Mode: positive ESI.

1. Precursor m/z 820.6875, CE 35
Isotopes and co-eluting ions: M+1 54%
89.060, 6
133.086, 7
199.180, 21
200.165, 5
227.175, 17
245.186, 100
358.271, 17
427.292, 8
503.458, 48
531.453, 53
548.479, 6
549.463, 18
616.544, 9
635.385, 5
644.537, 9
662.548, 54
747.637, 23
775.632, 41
By mass alone: 89.060 C4H9O2+. No formula scored well. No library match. Elutes at 6.7 min.

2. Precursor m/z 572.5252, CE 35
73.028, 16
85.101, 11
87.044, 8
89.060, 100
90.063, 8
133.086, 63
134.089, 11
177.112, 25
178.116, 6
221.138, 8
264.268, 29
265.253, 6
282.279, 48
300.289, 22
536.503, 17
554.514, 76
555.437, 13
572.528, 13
Likely formula C34H69NO5 ([M+H]+, ion C34H70NO5+). The spectrum may be mixed. Elutes at 6.9 min.
Assigned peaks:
572.528 C34H70NO5+ (precursor)
554.514 C34H68NO4+ (H2O lost)
536.503 C34H66NO3+ (2 H2O lost)
300.289 C18H38NO2+
282.279 C18H36NO+
265.253 C18H33O+
264.268 C18H34N+
87.044 C4H7O2+
85.101 C6H13+
73.028 C3H5O2+

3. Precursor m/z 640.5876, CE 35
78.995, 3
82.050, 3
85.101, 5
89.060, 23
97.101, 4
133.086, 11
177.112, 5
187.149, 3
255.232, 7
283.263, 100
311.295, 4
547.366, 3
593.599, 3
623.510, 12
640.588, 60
Ion formula probably C39H78NO5+. The spectrum may be mixed. Elutes at 6.9 min.
Assigned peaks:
640.588 C39H78NO5+ (precursor)
311.295 C20H39O2+
283.263 C18H35O2+
255.232 C16H31O2+
97.101 C7H13+
85.101 C6H13+

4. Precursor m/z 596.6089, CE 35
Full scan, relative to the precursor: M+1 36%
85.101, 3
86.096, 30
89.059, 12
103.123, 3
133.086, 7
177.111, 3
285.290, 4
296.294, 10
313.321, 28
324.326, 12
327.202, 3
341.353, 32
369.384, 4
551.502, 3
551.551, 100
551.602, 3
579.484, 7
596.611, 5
Mass differences fit C2H7N to 551.551. By mass alone: 89.059 C4H9O2+, 86.096 C5H12N+. Possible markers: 86.096 (leucine or isoleucine immonium). Tentative formulas, best first: C37H78N3O2+ (score 0.32, explains 75%). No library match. Elutes at 6.8 min.

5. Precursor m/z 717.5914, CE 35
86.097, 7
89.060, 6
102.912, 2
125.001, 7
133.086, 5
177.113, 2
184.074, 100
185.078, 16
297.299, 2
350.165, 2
Probably SM 35:1;O2, C40H81N2O6P, as [M+H]+. This scan alone may not settle the call. The spectrum may be mixed. Elutes at 6.8 min.
Assigned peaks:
184.074 C12H10NO+
86.097 C5H12N+

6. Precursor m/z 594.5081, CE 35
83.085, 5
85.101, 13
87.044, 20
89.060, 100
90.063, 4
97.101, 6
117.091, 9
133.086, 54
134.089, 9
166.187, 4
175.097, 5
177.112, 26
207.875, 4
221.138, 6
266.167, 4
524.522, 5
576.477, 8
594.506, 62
Likely formula C36H64O5 ([M+NH4]+, ion C36H68NO5+). This scan alone may not settle the call. The spectrum may be mixed. Elutes at 6.8 min.
Assigned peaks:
594.506 C36H68NO5+ (precursor)
175.097 C8H15O4+
117.091 C6H13O2+
97.101 C7H13+
87.044 C4H7O2+
85.101 C6H13+
83.085 C6H11+

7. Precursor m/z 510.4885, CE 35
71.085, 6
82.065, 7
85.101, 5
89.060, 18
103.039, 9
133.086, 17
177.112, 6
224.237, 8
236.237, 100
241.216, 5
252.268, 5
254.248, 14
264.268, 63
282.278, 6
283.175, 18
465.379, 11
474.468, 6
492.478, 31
Tentatively the lipid Cer 32:1;O2 (C32H63NO3, [M+H]+). The spectrum may be mixed. Elutes at 6.9 min.
Assigned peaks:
492.478 C32H62NO2+ (H2O lost)
474.468 C32H60NO+ (2 H2O lost)
282.278 C18H36NO+
264.268 C18H34N+
254.248 C16H32NO+
252.268 C17H34N+
241.216 C15H29O2+
236.237 C16H30N+
224.237 C15H30N+
103.039 C4H7O3+
85.101 C6H13+
82.065 C5H8N+
71.085 C5H11+

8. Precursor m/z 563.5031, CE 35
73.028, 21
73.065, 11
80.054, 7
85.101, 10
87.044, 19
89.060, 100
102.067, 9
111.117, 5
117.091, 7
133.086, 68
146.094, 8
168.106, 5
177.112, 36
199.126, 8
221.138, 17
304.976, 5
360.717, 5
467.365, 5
Ion formula probably C36H67O4+. Elutes at 6.8 min.
Assigned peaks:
117.091 C6H13O2+
111.117 C8H15+
87.044 C4H7O2+
85.101 C6H13+
73.065 C4H9O+
73.028 C3H5O2+

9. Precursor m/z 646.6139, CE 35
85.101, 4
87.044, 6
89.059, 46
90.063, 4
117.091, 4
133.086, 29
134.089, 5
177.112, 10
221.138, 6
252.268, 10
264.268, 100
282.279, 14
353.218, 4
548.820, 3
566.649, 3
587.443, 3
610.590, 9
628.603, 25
By mass alone: 89.059 C4H9O2+, 87.044 C4H7O2+. Possible markers: 89.059 (polyethylene glycol unit). No formula scored well. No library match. The spectrum may be mixed. Elutes at 6.8 min.

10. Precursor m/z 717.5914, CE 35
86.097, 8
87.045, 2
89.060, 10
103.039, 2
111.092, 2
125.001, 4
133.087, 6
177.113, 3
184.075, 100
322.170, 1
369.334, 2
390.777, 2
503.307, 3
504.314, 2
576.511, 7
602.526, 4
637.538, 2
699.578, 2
Probably SM 35:1;O2, C40H81N2O6P, as [M+H]+. The spectrum may be mixed. Elutes at 6.9 min.
Assigned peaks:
576.511 C33H71NO4P+
184.075 C12H10NO+
86.097 C5H12N+

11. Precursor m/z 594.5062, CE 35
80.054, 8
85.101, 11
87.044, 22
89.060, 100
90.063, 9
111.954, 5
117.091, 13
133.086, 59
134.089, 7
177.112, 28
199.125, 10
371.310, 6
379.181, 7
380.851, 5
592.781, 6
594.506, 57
Ion formula probably C36H68NO5+. This scan alone may not settle the call. The spectrum may be mixed. Elutes at 6.9 min.
Assigned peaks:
594.506 C36H68NO5+ (precursor)
117.091 C6H13O2+
87.044 C4H7O2+
85.101 C6H13+

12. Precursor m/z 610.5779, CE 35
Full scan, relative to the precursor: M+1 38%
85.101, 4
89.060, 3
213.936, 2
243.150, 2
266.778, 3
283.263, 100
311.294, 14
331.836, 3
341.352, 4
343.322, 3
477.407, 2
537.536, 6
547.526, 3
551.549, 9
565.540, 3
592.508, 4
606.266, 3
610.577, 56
Ion formula probably C38H76NO4+. This scan alone may not settle the call. Elutes at 6.7 min.
Assigned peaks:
610.577 C38H76NO4+ (precursor)
311.294 C20H39O2+
283.263 C18H35O2+
85.101 C6H13+
Chance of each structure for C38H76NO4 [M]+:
bis(2-hexadecanoyloxyethyl)-dimethylazanium, CCCCCCCCCCCCCCCC(=O)OCC[N+](C)(C)CCOC(=O)CCCCCCCCCCCCCCC, p=0.30
none of these, p=0.70

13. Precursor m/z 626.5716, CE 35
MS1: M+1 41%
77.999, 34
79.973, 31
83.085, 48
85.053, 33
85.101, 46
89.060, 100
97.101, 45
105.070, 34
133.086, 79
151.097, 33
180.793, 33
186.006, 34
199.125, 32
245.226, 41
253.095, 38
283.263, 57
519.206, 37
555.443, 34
Ion formula probably C38H76NO5+. Elutes at 6.8 min.
Assigned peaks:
283.263 C18H35O2+
245.226 C18H29+
151.097 C6H15O4+
105.070 C8H9+
97.101 C7H13+
85.101 C6H13+
83.085 C6H11+

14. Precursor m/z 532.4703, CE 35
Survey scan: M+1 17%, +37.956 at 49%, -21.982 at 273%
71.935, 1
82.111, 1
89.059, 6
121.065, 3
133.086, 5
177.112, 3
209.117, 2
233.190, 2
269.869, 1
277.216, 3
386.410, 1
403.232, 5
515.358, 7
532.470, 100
Composition C32H63NNaO3+; not identified further. Class: Sphingolipids. This ion alone may not settle the call. Elutes at 6.8 min.
Assigned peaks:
532.470 C32H63NNaO3+ (precursor)
277.216 C18H29O2+
233.190 C16H25O+
121.065 C8H9O+

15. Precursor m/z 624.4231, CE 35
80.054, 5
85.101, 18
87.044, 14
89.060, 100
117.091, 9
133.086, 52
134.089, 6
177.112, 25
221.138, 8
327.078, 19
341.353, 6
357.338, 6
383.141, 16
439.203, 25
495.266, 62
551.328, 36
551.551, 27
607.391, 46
By mass alone: 117.091 C6H13O2+, 89.060 C4H9O2+, 87.044 C4H7O2+, 85.101 C6H13+. Possible markers: 89.060 (polyethylene glycol unit). No formula scored well. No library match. Elutes at 6.8 min.

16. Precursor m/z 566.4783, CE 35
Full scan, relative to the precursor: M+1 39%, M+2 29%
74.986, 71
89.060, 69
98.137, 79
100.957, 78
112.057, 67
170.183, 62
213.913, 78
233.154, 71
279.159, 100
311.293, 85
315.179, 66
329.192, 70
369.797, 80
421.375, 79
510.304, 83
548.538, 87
Ion formula probably C34H64NO5+. This scan alone may not settle the call. Much of the strong signal is not assigned to this ion. Elutes at 6.7 min.

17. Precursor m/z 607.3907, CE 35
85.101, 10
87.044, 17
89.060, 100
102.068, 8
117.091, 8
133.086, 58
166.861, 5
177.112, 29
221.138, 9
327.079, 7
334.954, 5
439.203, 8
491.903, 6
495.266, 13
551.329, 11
Ion formula probably C38H56O4P+. Elutes at 6.9 min.

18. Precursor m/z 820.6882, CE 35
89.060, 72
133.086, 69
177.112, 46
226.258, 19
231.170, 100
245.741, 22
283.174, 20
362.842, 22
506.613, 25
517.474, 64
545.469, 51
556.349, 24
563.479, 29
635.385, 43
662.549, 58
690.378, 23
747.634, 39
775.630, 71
Mass differences fit C2H7N to 775.630. By mass alone: 89.060 C4H9O2+. Possible markers: 89.060 (polyethylene glycol unit). No formula scored well. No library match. The spectrum may be mixed. Elutes at 6.9 min.

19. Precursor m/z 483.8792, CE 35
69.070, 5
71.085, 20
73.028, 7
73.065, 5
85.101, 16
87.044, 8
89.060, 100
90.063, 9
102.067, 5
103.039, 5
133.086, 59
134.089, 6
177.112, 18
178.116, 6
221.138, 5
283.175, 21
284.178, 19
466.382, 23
By mass alone: 89.060 C4H9O2+, 87.044 C4H7O2+, 85.101 C6H13+, 73.028 C3H5O2+, 71.085 C5H11+. Possible markers: 89.060 (polyethylene glycol unit). No formula scored well. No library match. The spectrum may be mixed. Elutes at 6.7 min.

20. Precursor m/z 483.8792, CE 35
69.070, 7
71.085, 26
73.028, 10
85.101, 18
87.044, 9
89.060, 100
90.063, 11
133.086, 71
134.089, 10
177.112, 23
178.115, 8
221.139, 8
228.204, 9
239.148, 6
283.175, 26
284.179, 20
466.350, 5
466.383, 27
By mass alone: 89.060 C4H9O2+, 87.044 C4H7O2+, 85.101 C6H13+, 73.028 C3H5O2+, 71.085 C5H11+, 69.070 C5H9+. Possible markers: 89.060 (polyethylene glycol unit). No formula scored well. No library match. The spectrum may be mixed. Elutes at 6.8 min.

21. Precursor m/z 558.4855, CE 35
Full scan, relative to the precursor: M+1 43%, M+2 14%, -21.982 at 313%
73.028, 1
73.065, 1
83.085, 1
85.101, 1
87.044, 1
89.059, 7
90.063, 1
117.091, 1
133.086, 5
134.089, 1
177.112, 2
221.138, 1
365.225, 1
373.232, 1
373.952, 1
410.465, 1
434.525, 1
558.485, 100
Probably Cer 34:2;O2, C34H65NO3, as [M+Na]+. This ion alone may not settle the call. Elutes at 6.9 min.
Assigned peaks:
558.485 C34H65NNaO3+ (precursor)
117.091 C6H13O2+
87.044 C4H7O2+
85.101 C6H13+
83.085 C6H11+
73.065 C4H9O+
73.028 C3H5O2+

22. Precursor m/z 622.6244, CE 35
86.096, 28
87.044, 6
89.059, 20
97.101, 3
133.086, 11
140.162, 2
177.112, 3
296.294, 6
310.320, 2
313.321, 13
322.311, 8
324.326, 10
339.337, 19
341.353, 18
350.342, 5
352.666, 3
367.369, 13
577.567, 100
Mass differences fit C2H7N to 577.567. By mass alone: 89.059 C4H9O2+, 87.044 C4H7O2+, 86.096 C5H12N+. Possible markers: 89.059 (polyethylene glycol unit), 86.096 (leucine or isoleucine immonium). No formula scored well. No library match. The spectrum may be mixed. Elutes at 6.9 min.

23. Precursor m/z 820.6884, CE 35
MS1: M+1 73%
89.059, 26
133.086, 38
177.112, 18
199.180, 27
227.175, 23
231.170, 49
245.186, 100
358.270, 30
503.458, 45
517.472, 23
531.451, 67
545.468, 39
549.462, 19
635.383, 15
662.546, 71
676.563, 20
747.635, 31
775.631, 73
Mass differences fit C2H7N to 775.631. By mass alone: 89.059 C4H9O2+. Possible markers: 89.059 (polyethylene glycol unit). No formula scored well. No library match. Elutes at 6.8 min.

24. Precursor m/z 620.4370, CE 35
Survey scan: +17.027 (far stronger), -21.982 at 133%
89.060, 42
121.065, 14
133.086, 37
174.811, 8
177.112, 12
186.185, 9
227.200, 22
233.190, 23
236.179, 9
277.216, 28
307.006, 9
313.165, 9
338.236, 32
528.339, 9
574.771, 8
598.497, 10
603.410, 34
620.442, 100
Mass differences fit NH3 to 603.410. By mass alone: 121.065 C8H9O+, 89.060 C4H9O2+. Possible markers: 89.060 (polyethylene glycol unit). No formula scored well. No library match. Elutes at 6.9 min.

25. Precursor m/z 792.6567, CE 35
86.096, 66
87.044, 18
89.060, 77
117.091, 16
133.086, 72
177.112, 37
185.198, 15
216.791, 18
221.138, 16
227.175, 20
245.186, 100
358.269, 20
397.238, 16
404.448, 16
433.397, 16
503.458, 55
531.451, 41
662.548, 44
Ion formula probably C45H86N5O6+. This scan alone may not settle the call. The spectrum may be mixed. Elutes at 6.8 min.
Assigned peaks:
531.451 C33H59N2O3+
503.458 C32H59N2O2+
358.269 C18H36N3O4+
245.186 C12H25N2O3+
227.175 C12H23N2O2+
117.091 C6H13O2+
87.044 C4H7O2+
86.096 C5H12N+

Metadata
Source: Homo sapiens
Acquired on: Obitrap ID-X Tribrid
Decomposition stage: Skeletonised
Method: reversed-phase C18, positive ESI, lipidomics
Time: 834 days post-mortem
Clinical group: deceased body donor
Material: tibial bone
Data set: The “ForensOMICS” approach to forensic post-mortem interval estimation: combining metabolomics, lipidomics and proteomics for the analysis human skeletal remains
